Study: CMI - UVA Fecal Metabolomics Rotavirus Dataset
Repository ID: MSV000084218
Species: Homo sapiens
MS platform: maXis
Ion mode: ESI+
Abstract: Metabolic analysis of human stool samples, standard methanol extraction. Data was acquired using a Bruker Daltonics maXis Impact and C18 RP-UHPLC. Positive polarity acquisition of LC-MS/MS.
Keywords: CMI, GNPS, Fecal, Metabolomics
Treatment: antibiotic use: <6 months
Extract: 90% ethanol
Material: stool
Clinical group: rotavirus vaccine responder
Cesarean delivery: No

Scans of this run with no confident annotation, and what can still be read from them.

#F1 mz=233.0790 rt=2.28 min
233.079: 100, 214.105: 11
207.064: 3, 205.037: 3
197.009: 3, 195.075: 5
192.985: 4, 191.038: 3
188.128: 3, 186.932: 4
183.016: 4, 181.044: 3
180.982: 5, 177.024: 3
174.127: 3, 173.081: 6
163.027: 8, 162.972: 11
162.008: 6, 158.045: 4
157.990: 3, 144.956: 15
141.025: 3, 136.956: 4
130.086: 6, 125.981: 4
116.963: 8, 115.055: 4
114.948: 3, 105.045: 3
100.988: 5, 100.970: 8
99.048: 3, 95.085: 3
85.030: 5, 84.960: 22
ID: Best ion formula, uncertain: C11H14NaO4+. Another ion of the same compound would help confirm this.

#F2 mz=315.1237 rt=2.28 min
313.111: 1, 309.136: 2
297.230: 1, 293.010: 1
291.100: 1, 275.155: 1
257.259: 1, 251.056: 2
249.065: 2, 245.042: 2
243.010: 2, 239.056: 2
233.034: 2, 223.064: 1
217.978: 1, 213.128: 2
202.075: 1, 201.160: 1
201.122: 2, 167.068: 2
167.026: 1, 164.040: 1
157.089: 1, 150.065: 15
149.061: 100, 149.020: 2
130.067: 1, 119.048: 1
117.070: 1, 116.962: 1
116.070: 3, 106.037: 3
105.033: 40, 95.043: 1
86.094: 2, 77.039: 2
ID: Likely Diethylene glycol dibenzoate, O=C(OCCOCCOC(=O)c1ccccc1)c1ccccc1 (C18H18O5, [M+H]+). This scan alone may not settle the call. Estimated probability 0.87.
Candidates for C18H18O5 [M+H]+, with the chance of each: Diethylene glycol dibenzoate, O=C(OCCOCCOC(=O)c1ccccc1)c1ccccc1: 87%; not listed: 13%
Fragment ions: m/z 105.033 C7H5O+ benzoyl; m/z 149.061 C9H9O2+ (*CCOC(=O)c1ccccc1)

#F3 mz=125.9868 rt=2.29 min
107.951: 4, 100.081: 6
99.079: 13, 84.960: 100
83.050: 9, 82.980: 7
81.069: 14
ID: Likely inorganic or metal-containing ion. This scan alone may not settle the call. Estimated probability 0.71.

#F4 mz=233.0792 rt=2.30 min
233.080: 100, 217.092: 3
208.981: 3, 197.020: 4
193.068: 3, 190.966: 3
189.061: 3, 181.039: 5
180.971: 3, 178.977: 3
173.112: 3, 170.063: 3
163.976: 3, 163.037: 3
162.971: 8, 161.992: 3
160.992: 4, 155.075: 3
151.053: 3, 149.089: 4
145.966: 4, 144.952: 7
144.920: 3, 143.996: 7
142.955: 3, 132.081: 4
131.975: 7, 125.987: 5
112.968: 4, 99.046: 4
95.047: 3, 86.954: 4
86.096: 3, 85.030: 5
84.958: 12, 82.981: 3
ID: Fragments with one fitting formula: 86.096 C5H12N+. Possible markers: 86.096 (leucine or isoleucine immonium).

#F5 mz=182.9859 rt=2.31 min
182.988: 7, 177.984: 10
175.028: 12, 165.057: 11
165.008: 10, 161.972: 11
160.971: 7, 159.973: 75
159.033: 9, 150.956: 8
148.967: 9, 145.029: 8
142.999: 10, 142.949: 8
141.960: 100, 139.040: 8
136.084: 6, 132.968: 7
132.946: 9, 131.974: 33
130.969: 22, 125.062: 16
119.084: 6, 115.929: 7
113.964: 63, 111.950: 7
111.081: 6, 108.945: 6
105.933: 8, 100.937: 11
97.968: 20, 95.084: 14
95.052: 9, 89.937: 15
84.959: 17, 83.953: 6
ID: Likely inorganic or metal-containing ion. Estimated probability 0.65.

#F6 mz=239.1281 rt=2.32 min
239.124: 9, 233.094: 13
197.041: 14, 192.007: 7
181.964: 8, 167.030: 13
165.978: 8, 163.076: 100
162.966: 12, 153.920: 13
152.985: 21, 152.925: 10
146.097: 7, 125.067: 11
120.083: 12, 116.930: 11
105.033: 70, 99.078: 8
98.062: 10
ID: C13H19O4+; most likely C13H18O4 as [M+H]+. No structure assigned. Estimated probability 0.70.
Candidates for C13H18O4 [M+H]+, with the chance of each: 2-(2-hydroxypropoxy)propyl benzoate, CC(O)COC(C)COC(=O)c1ccccc1: 7%; (2,4-dihydroxy-3-methylpentyl) benzoate, CC(O)C(C)C(O)COC(=O)c1ccccc1: 6%; 1-(2-hydroxypropoxy)propan-2-yl benzoate, CC(O)COCC(C)OC(=O)c1ccccc1: 5%; 2-(1-hydroxypropan-2-yloxy)propyl benzoate, CC(CO)OC(C)COC(=O)c1ccccc1: 3%; [(4S,5S)-4,5-dihydroxyhexan-2-yl] benzoate, CC(CC(O)C(C)O)OC(=O)c1ccccc1: 3%; not listed: 76%
Fragment ions: m/z 105.033 C7H5O+; m/z 163.076 C10H11O2+ loss of C3H8O2

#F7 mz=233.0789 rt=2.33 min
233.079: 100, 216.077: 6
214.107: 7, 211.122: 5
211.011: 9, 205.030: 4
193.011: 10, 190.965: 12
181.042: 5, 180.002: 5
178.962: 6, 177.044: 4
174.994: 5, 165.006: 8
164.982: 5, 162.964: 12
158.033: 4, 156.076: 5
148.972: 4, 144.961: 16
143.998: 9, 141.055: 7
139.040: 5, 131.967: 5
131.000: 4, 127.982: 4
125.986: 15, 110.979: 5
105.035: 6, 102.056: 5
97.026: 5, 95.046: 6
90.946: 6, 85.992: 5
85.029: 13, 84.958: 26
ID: The ion is C11H14NaO4+. Another ion of the same compound would help confirm this.

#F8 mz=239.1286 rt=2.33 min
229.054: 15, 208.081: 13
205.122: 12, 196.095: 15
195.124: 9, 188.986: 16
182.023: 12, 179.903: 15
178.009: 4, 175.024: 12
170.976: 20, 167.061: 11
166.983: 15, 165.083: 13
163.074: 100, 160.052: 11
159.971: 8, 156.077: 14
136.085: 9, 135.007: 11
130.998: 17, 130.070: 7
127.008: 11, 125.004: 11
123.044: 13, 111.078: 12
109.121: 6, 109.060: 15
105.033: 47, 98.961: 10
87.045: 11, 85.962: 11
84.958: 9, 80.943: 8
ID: Best ion formula, uncertain: C13H19O4+. Some main peaks are unassigned, so the spectrum may be mixed.

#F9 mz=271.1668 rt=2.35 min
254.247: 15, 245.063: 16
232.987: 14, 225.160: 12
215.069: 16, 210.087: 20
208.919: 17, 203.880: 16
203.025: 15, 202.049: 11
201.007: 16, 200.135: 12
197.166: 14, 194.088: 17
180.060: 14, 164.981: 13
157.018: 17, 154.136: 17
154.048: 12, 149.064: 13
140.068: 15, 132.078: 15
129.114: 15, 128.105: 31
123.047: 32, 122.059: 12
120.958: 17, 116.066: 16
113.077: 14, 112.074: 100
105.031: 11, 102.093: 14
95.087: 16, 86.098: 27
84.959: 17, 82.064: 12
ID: Best ion formula, uncertain: C13H23N2O4+. This scan alone may not settle the call. Some main peaks are unassigned, so the spectrum may be mixed.

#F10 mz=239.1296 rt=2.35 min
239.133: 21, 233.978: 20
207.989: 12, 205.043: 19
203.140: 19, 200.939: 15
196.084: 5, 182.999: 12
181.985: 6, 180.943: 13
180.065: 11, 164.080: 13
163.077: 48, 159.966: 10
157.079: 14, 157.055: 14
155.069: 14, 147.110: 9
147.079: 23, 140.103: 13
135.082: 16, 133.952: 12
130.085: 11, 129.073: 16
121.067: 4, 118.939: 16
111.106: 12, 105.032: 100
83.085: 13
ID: The ion is C13H19O4+. This scan alone may not settle the call. Some main peaks are unassigned, so the spectrum may be mixed.

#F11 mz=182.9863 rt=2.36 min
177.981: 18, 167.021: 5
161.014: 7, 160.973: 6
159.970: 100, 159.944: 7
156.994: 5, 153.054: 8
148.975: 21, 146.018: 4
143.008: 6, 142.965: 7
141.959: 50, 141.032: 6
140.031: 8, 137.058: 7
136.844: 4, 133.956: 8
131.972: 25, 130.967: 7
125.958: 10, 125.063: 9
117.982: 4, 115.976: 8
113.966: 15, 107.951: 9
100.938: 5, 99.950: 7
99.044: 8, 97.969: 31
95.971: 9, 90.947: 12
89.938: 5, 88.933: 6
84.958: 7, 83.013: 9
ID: Likely inorganic or metal-containing ion. Estimated probability 0.80.

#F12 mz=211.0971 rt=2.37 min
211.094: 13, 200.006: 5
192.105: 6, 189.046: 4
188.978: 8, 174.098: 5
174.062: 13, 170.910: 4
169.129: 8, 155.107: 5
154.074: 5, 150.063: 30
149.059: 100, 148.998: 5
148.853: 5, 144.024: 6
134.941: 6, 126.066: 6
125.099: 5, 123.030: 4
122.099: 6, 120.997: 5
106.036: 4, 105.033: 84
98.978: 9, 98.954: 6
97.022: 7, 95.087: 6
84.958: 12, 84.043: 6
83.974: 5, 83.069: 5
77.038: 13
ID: The ion is C11H15O4+. This scan alone may not settle the call.

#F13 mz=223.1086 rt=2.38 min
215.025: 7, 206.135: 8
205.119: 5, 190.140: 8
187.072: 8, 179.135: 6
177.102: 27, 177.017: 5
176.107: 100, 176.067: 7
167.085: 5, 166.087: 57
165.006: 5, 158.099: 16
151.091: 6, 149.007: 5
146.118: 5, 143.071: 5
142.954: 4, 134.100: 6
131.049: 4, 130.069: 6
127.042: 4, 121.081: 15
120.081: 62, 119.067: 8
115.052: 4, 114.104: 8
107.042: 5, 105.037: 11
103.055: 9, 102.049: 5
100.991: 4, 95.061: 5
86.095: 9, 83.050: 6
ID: The ion is C11H15N2O3+. Estimated probability 1.00.
Fragment ions: m/z 83.050 C5H7O+; m/z 95.061 C5H7N2+; m/z 103.055 C8H7+; m/z 120.081 C8H10N+; m/z 131.049 C9H7O+ loss of C2H8N2O2; m/z 166.087 C9H12NO2+ loss of C2H3NO; m/z 177.102 C10H13N2O+ loss of CH2O2

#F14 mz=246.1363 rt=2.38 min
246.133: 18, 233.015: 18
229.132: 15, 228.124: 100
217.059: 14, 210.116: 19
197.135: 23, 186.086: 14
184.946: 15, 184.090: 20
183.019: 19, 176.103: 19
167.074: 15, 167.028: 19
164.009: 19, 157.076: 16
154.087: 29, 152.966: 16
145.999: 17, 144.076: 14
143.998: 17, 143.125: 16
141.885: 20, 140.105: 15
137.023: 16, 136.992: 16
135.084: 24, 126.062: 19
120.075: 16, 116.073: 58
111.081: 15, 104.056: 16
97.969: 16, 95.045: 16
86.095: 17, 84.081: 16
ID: Neutral losses: H2O to 228.124. Fragments with one fitting formula: 157.076 C10H9N2+, 111.081 C7H11O+, 84.081 C5H10N+. Possible markers: 84.081 (lysine or pipecolate immonium).

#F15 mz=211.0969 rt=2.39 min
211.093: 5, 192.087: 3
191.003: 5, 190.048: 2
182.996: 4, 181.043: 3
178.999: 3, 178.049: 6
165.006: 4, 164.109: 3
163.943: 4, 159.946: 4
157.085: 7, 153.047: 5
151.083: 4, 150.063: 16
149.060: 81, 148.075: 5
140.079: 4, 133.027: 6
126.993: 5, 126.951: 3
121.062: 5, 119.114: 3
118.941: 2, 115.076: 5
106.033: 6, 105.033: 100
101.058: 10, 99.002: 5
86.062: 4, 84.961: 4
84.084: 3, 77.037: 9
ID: Likely 2-(2-Hydroxyethoxy)ethyl benzoate, O=C(OCCOCCO)c1ccccc1 (C11H14O4, [M+H]+). This scan alone may not settle the call. Estimated probability 0.77.
Candidates for C11H14O4 [M+H]+, with the chance of each: 2-(2-Hydroxyethoxy)ethyl benzoate, O=C(OCCOCCO)c1ccccc1: 77%; not listed: 23%
Fragment ions: m/z 105.033 C7H5O+ benzoyl; m/z 115.076 C6H11O2+ loss of C5H4O2; m/z 149.060 C9H9O2+ (*CCOC(=O)c1ccccc1)

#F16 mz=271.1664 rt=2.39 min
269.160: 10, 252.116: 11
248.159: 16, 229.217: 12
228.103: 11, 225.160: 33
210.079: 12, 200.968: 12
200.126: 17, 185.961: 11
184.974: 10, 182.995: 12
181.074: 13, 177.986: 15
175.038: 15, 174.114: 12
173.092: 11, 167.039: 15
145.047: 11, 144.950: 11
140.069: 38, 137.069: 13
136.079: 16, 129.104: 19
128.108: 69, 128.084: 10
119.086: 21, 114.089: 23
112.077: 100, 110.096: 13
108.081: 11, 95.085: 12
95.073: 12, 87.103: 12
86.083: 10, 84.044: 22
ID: C13H23N2O4+; most likely C13H22N2O4 as [M+H]+. No structure assigned.
